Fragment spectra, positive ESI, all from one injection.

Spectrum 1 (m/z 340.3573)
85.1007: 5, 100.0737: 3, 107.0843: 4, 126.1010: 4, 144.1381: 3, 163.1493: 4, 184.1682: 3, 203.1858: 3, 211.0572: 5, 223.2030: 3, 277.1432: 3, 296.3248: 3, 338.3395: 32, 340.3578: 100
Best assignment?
Tentative composition C22H46NO+. Retention time: 8.9 min.

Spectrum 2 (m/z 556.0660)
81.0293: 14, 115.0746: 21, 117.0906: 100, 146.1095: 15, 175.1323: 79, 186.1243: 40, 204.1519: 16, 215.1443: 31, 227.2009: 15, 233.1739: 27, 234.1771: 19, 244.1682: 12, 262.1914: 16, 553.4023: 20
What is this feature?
Unknown. Retention time: 8.8 min.

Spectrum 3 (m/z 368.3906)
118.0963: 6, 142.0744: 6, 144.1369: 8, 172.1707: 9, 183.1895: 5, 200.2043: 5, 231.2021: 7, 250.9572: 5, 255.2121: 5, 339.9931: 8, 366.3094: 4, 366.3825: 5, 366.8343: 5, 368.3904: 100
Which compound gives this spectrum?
Composition C24H50NO+; not identified further. This scan alone may not settle the call. Retention time: 8.9 min.

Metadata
Sample origin: Homo sapiens
Mass spectrometer: maXis
Study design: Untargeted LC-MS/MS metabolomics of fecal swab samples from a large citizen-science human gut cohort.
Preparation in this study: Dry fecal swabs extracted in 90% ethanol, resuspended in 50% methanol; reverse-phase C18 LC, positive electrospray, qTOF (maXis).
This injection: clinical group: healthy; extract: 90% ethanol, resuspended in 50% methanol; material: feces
Data set: AmericanGut3K dataset
Keywords: Fecal
